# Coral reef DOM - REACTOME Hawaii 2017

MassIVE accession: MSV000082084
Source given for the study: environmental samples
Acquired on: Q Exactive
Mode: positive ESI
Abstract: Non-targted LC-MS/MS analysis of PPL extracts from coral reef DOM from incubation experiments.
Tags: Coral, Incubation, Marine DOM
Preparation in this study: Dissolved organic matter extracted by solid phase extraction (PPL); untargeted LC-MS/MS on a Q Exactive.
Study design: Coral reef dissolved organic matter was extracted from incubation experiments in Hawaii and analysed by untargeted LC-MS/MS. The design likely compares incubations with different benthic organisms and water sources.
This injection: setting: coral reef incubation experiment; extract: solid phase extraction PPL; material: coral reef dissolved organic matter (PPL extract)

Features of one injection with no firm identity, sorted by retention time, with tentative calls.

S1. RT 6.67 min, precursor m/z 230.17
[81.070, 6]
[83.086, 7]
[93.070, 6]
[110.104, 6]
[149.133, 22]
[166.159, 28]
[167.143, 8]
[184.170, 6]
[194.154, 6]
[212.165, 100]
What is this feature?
Low-mass fragments fit 166.159 C11H20N+, 83.086 C6H11+, 81.070 C6H9+.

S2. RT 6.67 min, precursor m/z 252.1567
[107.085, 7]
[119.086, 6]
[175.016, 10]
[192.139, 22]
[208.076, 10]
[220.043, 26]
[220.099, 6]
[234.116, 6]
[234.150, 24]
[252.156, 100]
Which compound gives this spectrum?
Unassigned.

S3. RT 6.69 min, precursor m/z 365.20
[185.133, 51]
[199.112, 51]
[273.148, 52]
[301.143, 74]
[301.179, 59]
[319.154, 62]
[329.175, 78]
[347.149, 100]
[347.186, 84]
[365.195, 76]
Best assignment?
Likely calcium adduct ion: CaC16H36NO3Cl+. Estimated probability 0.65.

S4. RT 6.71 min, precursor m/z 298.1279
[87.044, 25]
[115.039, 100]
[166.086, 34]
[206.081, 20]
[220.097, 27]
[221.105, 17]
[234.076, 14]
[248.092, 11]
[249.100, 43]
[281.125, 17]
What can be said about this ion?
Low-mass fragments fit 115.039 C5H7O3+, 87.044 C4H7O2+.

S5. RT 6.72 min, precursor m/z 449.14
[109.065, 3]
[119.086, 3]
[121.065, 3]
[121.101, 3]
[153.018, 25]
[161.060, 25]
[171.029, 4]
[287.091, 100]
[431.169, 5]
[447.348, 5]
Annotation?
No annotation.

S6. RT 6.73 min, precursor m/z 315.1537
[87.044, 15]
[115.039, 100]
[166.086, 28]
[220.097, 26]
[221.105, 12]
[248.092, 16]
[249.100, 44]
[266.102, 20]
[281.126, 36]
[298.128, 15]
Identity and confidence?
Low-mass fragments fit 115.039 C5H7O3+, 87.044 C4H7O2+.

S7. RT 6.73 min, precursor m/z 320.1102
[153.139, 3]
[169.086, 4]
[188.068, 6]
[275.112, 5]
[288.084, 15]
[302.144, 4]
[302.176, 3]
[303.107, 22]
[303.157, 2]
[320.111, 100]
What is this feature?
No annotation.

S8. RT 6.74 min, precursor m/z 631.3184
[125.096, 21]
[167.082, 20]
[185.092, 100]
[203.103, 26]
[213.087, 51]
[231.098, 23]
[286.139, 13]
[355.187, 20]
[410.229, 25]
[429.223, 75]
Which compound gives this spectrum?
Low-mass fragments fit 167.082 C8H11N2O2+, 125.096 C8H13O+.

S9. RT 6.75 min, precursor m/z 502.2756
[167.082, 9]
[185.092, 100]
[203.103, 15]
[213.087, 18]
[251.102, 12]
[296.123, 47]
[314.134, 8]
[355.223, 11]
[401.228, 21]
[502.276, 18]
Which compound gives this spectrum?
Low-mass fragments fit 167.082 C8H11N2O2+.

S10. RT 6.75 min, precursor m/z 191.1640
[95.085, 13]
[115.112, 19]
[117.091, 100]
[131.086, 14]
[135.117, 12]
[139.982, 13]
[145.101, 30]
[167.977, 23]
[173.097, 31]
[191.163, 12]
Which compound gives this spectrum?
Low-mass fragments fit 117.091 C6H13O2+, 115.112 C7H15O+.

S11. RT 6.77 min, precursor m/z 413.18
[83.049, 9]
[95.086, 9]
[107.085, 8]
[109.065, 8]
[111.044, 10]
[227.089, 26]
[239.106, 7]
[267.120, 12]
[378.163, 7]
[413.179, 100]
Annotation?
Low-mass fragments fit 111.044 C6H7O2+, 109.065 C7H9O+, 107.085 C8H11+, 95.086 C7H11+, 83.049 C5H7O+.

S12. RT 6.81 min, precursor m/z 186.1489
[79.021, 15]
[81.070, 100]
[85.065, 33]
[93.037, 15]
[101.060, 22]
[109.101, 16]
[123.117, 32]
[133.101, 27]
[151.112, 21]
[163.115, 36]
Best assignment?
Low-mass fragments fit 123.117 C9H15+, 109.101 C8H13+, 101.060 C5H9O2+, 85.065 C5H9O+, 81.070 C6H9+.

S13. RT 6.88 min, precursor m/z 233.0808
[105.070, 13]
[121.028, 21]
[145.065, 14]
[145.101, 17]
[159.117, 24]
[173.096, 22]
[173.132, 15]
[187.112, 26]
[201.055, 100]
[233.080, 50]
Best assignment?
Low-mass fragments fit 145.101 C11H13+, 105.070 C8H9+.

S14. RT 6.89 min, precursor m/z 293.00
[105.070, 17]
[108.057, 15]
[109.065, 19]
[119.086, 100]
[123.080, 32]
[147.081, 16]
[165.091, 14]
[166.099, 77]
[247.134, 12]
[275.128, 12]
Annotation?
Not annotated.

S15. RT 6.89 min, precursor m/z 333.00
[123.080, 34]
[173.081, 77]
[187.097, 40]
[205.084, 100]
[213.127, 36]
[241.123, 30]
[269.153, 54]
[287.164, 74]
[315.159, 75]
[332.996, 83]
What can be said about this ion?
Low-mass fragments fit 123.080 C8H11O+.
